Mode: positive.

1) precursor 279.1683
  86.0974   15 <C5H12N+>
  103.0547   2
  120.0801   90 <C8H10N+>
  121.0843   7
  132.1000   5 <C6H14NO2+>
  166.0840   9
  233.1644   7 <C14H21N2O+ (loss of CH2O2)>
  279.1679   100 <precursor>
Interpretation: Tentatively H-Phe-Leu-OH, CC(C)CC(NC(=O)C(N)Cc1ccccc1)C(=O)O or a related isomer (C15H22N2O3, [M+H]+). Class: Carboxylic acids and derivatives. (p = 0.55). RT = 2.5 min

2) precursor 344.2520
  86.0950   7 <C5H12N+>
  116.0708   3
  183.1495   7 <C10H19N2O+>
  185.1640   53 <C10H21N2O+>
  186.1602   3
  211.1430   7 <C11H19N2O2+>
  213.1220   3
  213.1584   100 <C11H21N2O2+>
  214.1628   18
  227.1760   2
  229.1533   17 <C11H21N2O3+>
  230.1556   9 <C15H20NO+>
  231.1696   14 <C11H23N2O3+>
  245.1840   4 <C12H25N2O3+ (loss of C5H9NO)>
  342.1681   4
  342.2389   19
  344.2519   24 <precursor>
Interpretation: Tentatively Ile-Val-Leu, CCC(C)C(N)C(=O)NC(C(=O)NC(CC(C)C)C(=O)O)C(C)C or a related isomer (C17H33N3O4, [M+H]+). Class: Polypeptides. (p = 0.50). RT = 2.7 min

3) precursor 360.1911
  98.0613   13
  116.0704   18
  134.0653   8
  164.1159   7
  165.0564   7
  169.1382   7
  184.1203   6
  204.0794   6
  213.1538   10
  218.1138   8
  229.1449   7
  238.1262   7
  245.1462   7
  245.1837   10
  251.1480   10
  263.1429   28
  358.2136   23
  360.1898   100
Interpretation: Small ions: 116.0704 C5H10NO2+. RT = 3.0 min

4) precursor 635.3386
  181.0954   3
  183.1488   4
  199.1097   2
  211.1434   3
  217.1167   21
  218.1219   4
  294.1835   3
  296.1576   6
  314.1695   100
  315.1738   15
  391.2324   4
  419.2246   6
  420.2296   2
  427.2533   9
  617.3292   9 <C30H45N6O8+ (loss of H2O)>
  618.3338   3
  633.3273   3
  635.3372   52 <precursor>
Interpretation: Likely formula C30H46N6O9 ([M+H]+, ion C30H47N6O9+). (p = 0.73). RT = 2.7 min

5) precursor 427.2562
  148.0600   9 <C5H10NO4+>
  183.1450   7
  195.1093   10 <C5H15N4O4+>
  199.1433   16 <C10H19N2O2+>
  211.1419   13
  213.1224   7 <C10H17N2O3+>
  215.1379   100 <C10H19N2O3+>
  216.1416   14
  229.1522   12 <C11H21N2O3+>
  247.1265   7 <C10H19N2O5+>
  272.1605   14 <C12H22N3O4+>
  284.1180   7
  310.2131   11 <C16H28N3O3+>
  312.2268   13 <C16H30N3O3+>
  397.2085   6 <C18H29N4O6+ (loss of C2H6)>
  409.2423   7 <C20H33N4O5+ (loss of H2O)>
  425.2732   31
  427.2551   31 <precursor>
Interpretation: Tentative composition C20H35N4O6+. (p = 0.63). RT = 2.6 min

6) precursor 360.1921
  104.0519   12 <C4H10NS+>
  116.0707   3 <C5H10NO2+>
  120.0816   1
  129.1013   2
  132.1026   2
  181.0961   3 <C9H13N2O2+>
  200.1359   4
  201.1050   5 <C9H17N2OS+>
  217.1308   7
  218.1333   1
  228.1317   3
  229.1012   9 <C10H17N2O2S+>
  229.1533   66 <C11H21N2O3+>
  230.1548   8
  245.1255   9 <C14H17N2O2+>
  246.1275   2
  263.1383   3 <C14H19N2O3+ (loss of C2H11NOS)>
  360.1928   100 <precursor>
Interpretation: Likely formula C16H29N3O4S ([M+H]+, ion C16H30N3O4S+). (p = 0.92). RT = 2.4 min.
Chance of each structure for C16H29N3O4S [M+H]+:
- Met-Pro-Ile, CCC(C)C(NC(=O)C1CCCN1C(=O)C(N)CCSC)C(=O)O 0.26
- Met-Pro-Leu, CSCCC(N)C(=O)N1CCCC1C(=O)NC(CC(C)C)C(=O)O 0.21
- other 0.53

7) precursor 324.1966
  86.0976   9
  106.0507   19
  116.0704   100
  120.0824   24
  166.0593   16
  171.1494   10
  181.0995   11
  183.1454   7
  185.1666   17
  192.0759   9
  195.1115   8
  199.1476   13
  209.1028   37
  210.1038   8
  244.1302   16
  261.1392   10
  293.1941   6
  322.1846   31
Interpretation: Small ions: 116.0704 C5H10NO2+, 86.0976 C5H12N+. RT = 2.8 min

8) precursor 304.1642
  86.0975   29 <C5H12N+>
  110.0739   10
  120.0817   20 <C8H10N+>
  143.1144   10
  144.0866   14
  159.0902   100 <C10H11N2+>
  170.0585   21 <C11H8NO+>
  171.0885   10
  171.1119   16 <C8H15N2O2+>
  173.1281   11 <C8H17N2O2+>
  177.1037   43 <C10H13N2O+>
  188.0684   30 <C11H10NO2+>
  205.0910   29
  287.1358   91 <C16H19N2O3+ (loss of NH3)>
  288.1425   19
  289.1581   10
  302.2093   12
  304.1660   85 <precursor>
Interpretation: Likely Val-trp, CC(C)C(N)C(=O)NC(Cc1c[nH]c2ccccc12)C(=O)O or a close isomer (C16H21N3O3, [M+H]+). Class: Carboxylic acids and derivatives. (p = 0.75). RT = 2.2 min.
Chance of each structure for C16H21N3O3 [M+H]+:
- 2-(2-aminopentanoylamino)-3-(1H-indol-3-yl)propanoic acid, CCCC(N)C(=O)NC(Cc1c[nH]c2ccccc12)C(=O)O 0.15
- tryptophylvaline, CC(C)C(NC(=O)C(N)Cc1c[nH]c2ccccc12)C(=O)O 0.12
- Val-trp, CC(C)C(N)C(=O)NC(Cc1c[nH]c2ccccc12)C(=O)O 0.10
- COC(=O)C(C)(C)NC(=O)C(N)Cc1c[nH]c2ccccc12 (in silico) 0.03
- other 0.60

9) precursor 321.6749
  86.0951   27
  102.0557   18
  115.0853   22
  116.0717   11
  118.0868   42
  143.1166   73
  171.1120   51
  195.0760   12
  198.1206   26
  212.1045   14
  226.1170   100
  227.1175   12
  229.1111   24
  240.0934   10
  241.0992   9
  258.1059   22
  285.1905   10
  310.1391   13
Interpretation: Small ions: 118.0868 C5H12NO2+, 116.0717 C5H10NO2+, 115.0853 C5H11N2O+, 102.0557 C4H8NO2+, 86.0951 C5H12N+. RT = 2.5 min

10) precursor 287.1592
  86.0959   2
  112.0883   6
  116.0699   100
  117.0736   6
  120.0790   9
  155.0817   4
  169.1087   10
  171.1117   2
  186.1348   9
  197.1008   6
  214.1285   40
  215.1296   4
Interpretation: Small ions: 116.0699 C5H10NO2+. Formula candidates: C13H23N2O5+ (80% of fragment height). RT = 2.3 min

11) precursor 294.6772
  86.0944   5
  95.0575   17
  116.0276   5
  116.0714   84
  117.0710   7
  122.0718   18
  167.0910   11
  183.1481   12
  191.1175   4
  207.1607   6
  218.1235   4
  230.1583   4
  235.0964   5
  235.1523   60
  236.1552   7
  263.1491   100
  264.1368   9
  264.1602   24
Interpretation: Small ions: 86.0944 C5H12N+. RT = 2.8 min

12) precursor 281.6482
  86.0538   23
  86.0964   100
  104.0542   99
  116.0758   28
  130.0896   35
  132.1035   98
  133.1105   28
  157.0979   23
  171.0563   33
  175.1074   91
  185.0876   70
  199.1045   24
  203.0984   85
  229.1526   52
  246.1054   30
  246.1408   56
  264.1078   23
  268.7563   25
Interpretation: Not annotated. RT = 2.7 min

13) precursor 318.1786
  128.1068   8 <C7H14NO+>
  132.0789   7 <C9H10N+>
  143.1192   7 <C7H15N2O+>
  156.0777   7
  159.0630   9
  159.0895   24
  160.0907   20
  165.1171   7
  170.0581   23 <C11H8NO+>
  208.0719   7 <C9H10N3O3+>
  215.1384   7 <C10H19N2O3+>
  226.1509   9
  273.1544   12
  301.1556   100 <C17H21N2O3+ (loss of NH3)>
  302.1532   14
  314.1675   10
  316.1622   7
  318.1786   32 <precursor>
Interpretation: Tentative composition C17H24N3O3+. This scan alone may not settle the call. (p = 0.73). RT = 2.8 min.
Chance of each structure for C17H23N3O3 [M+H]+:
- tryptophylisoleucine, CCC(C)C(NC(=O)C(N)Cc1c[nH]c2ccccc12)C(=O)O 0.24
- CC(C)CC(NC(=O)C(N)Cc1c[nH]c2ccccc12)C(=O)O 0.16
- other 0.60

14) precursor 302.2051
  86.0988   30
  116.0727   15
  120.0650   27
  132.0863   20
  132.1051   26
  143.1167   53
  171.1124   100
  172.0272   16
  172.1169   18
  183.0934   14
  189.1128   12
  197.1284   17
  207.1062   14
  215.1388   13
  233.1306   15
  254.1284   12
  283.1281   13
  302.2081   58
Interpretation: Composition C14H28N3O4+; not identified further. This scan alone may not settle the call. RT = 2.5 min

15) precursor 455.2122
  110.0714   13 <C5H8N3+>
  171.1125   17 <C8H15N2O2+>
  181.0971   93 <C9H13N2O2+>
  183.1496   12 <C10H19N2O+>
  185.1641   27 <C10H21N2O+>
  211.1415   14
  215.1369   77 <C10H19N2O3+>
  229.0986   64
  229.1529   48 <C11H21N2O3+>
  244.1291   23 <C10H18N3O4+>
  245.1169   17 <C15H17O3+>
  246.1316   13 <C11H20NO5+>
  247.1241   11 <C17H15N2+>
  266.1228   15 <C10H20NO7+>
  268.1660   13
  286.1754   100 <C13H24N3O4+>
  453.2523   14
  455.2134   28 <precursor>
Interpretation: Likely formula C20H30N4O8 ([M+H]+, ion C20H31N4O8+). This scan alone may not settle the call. (p = 0.86). RT = 2.2 min.
Chance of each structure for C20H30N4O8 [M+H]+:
- CC(C)C(NC(=O)C1CCCN1C(=O)C(CCC(=O)O)NC(=O)C1CCC(=O)N1)C(=O)O (in silico) 0.13
- other 0.87

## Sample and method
Species: Staphylococcus hominis
Acquired on: maXis
Extract: methanol
Medium: Tryptic Soy Broth
Material: bacterial culture supernatant extract
Setting: healthy human skin isolate
Dataset: Staphylococcus healthy skin isolates
Repository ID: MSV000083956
